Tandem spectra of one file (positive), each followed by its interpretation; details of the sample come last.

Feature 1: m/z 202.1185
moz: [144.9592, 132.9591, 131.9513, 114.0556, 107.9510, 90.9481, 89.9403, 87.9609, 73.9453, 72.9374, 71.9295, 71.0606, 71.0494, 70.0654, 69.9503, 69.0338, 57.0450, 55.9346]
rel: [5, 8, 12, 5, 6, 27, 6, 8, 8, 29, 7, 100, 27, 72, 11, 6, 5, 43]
label: [null, null, null, "C5H8NO2+ loss of C3H8N2O", null, null, null, null, null, null, null, "C3H7N2+", "C4H7O+", "C4H8N+", null, "C4H5O+", "C2H5N2+", null]
Annotation: Likely formula C8H15N3O3 ([M+H]+, ion C8H16N3O3+). Observed at 61 s.
Chance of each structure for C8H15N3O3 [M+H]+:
- 0.42 2-Oxo-5-(3,3-dimethylguanidine-1-yl)pentanoic acid, CN(C)C(N)=NCCCC(=O)C(=O)O
- 0.23 5-(3,3'-dimethylguanidino)-2-oxopentanoate, CN=C(NC)NCCCC(=O)C(=O)O
- 0.35 other

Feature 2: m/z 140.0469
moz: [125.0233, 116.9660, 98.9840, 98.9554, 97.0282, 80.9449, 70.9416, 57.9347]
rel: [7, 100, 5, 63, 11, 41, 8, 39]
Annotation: By mass alone: 125.0233 C6H5O3+, 97.0282 C5H5O2+. Observed at 91 s.

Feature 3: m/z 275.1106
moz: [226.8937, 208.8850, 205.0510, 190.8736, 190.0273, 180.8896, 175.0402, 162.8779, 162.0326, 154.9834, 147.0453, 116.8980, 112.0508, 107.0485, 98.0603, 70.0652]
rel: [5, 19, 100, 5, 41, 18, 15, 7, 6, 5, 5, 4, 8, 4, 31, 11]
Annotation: By mass alone: 98.0603 C5H8NO+, 70.0652 C4H8N+. Observed at 83 s.

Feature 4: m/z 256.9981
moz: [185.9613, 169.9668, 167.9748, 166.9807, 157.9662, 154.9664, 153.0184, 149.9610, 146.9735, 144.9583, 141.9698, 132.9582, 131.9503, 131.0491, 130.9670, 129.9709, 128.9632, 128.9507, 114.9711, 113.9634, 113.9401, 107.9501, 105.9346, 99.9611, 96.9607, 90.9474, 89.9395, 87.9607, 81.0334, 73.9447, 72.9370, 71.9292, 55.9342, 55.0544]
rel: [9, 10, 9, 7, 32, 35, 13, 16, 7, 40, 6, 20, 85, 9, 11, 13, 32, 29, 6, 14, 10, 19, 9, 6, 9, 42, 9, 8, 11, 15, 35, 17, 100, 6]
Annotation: Likely inorganic or metal-containing ion. Observed at 66 s.

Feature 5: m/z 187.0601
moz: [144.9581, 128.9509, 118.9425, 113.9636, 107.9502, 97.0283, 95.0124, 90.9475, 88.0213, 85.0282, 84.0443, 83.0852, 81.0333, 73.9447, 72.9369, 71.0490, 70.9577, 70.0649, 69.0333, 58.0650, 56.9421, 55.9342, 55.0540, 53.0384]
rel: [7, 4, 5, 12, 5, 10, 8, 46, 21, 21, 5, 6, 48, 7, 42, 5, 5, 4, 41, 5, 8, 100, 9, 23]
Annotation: Ion formula probably C8H11O5+. Another ion of the same compound would help confirm this. Much of the strong signal is not assigned to this ion. Observed at 61 s.

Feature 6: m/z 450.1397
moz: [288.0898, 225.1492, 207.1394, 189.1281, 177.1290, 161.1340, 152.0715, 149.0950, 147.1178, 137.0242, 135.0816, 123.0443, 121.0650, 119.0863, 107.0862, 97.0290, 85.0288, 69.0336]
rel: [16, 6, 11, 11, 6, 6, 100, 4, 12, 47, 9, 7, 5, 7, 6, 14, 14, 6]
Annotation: By mass alone: 121.0650 C8H9O+, 69.0336 C4H5O+. Observed at 149 s.

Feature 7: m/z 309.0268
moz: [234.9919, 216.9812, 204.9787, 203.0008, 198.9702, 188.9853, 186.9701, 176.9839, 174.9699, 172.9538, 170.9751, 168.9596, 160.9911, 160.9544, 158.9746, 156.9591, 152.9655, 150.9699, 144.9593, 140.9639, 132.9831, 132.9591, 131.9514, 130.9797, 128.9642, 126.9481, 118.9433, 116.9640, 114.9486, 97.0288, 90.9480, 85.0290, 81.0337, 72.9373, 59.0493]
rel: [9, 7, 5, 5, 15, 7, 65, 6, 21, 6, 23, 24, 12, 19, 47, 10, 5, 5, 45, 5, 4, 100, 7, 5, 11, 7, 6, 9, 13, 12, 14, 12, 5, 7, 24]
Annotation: Likely inorganic or metal-containing ion. Observed at 63 s.

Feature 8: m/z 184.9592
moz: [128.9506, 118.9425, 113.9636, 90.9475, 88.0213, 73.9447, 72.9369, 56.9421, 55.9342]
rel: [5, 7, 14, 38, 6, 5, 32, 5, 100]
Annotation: Likely inorganic or metal-containing ion. Observed at 102 s.

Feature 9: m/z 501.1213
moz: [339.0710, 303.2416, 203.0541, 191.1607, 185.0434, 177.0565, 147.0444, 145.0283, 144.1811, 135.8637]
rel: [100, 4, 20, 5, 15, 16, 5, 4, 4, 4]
label: ["C15H15O9+", null, "C8H11O6+", null, "C8H9O5+", null, "C9H7O2+", "C9H5O2+", null, null]
Annotation: Ion formula probably C19H26NaO14+. Observed at 154 s.

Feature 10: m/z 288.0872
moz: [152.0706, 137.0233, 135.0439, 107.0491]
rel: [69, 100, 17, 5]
label: ["C8H10NO2+", "C7H5O3+", "C8H7O2+", "C7H7O+"]
Annotation: Likely formula C15H13NO5 ([M+H]+, ion C15H14NO5+). Observed at 149 s.
Chance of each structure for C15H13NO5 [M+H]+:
- 0.15 2-[(2,4-dihydroxybenzoyl)amino]-2-phenylacetic acid, O=C(NC(C(=O)O)c1ccccc1)c1ccc(O)cc1O
- 0.06 2-[(2,6-dihydroxybenzoyl)amino]-2-phenylacetic acid, O=C(NC(C(=O)O)c1ccccc1)c1c(O)cccc1O
- 0.79 other

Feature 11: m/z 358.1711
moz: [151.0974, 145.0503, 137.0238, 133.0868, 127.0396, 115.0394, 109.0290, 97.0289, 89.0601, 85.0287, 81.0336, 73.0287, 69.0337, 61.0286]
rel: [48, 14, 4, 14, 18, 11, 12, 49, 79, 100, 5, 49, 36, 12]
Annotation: By mass alone: 151.0974 C7H11N4+, 145.0503 C7H5N4+, 73.0287 C3H5O2+, 69.0337 C4H5O+, 61.0286 C2H5O2+. Observed at 78 s.

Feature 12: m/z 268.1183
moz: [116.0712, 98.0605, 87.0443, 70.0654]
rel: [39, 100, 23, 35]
label: ["C5H10NO2+", "C5H8NO+", "C4H7O2+", "C4H8N+"]
Annotation: Ion formula probably C13H18NO5+. Observed at 104 s.

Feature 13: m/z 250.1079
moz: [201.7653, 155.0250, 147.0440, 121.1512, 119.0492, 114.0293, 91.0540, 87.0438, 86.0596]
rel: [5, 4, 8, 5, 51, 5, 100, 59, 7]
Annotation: Formula candidates: C13H16NO4+ 0.64. If right, neutral C13H15NO4, [M+H]+. Assuming C13H16NO4+: main product ions: 147.0440 C9H7O2+, 119.0492 C8H7O+, 91.0540 C7H7+, 87.0438 C4H7O2+, 86.0596 C4H8NO+. Observed at 135 s.

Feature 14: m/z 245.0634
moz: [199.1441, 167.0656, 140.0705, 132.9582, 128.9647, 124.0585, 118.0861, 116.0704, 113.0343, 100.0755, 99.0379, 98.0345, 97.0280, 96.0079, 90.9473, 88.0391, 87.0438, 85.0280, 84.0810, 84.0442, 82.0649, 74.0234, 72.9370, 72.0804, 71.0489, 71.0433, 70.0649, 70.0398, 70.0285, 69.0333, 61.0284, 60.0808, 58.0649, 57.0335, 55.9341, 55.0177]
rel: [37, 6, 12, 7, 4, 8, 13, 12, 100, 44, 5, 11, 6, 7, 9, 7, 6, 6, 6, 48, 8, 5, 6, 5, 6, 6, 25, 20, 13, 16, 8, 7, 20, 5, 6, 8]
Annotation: By mass alone: 140.0705 C7H10NO2+, 113.0343 C4H5N2O2+, 98.0345 C3H4N3O+, 97.0280 C5H5O2+, 96.0079 C4H2NO2+, 88.0391 C3H6NO2+, 87.0438 C4H7O2+, 85.0280 C4H5O2+, 84.0442 C4H6NO+, 82.0649 C5H8N+, 74.0234 C2H4NO2+, 71.0489 C4H7O+, 70.0649 C4H8N+, 70.0398 C2H4N3+, 70.0285 C3H4NO+, 69.0333 C4H5O+, 61.0284 C2H5O2+, 58.0649 C3H8N+, 57.0335 C3H5O+, 55.0177 C3H3O+. Observed at 60 s.

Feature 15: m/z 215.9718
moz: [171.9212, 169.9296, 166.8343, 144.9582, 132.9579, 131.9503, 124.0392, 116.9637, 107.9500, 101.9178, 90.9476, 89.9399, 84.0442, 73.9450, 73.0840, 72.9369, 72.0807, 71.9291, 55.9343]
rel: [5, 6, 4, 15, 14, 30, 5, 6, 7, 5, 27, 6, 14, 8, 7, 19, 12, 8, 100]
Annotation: Likely inorganic or metal-containing ion. Observed at 63 s.

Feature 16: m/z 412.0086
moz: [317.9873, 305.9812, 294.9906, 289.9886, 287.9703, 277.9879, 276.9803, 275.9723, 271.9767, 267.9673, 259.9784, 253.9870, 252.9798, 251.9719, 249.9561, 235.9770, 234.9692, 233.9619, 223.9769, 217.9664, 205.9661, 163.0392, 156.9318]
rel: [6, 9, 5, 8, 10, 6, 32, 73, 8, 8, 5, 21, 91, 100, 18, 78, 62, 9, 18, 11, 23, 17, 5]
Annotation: Likely inorganic or metal-containing ion. Observed at 138 s.

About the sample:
Sample origin: Piper
Mass spectrometer: Orbitrap ID-X
Preparation in this study: Leaf tissue extracted with ethanol/water (75:25); LC-HRMS on Orbitrap ID-X, dd-MS2 acquisition, 1 uL injection.
Material: leaf
Method: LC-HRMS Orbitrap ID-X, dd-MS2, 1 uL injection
Extract: ethanol/water 75:25
Title: Piper Plants LC-HRMS Screening
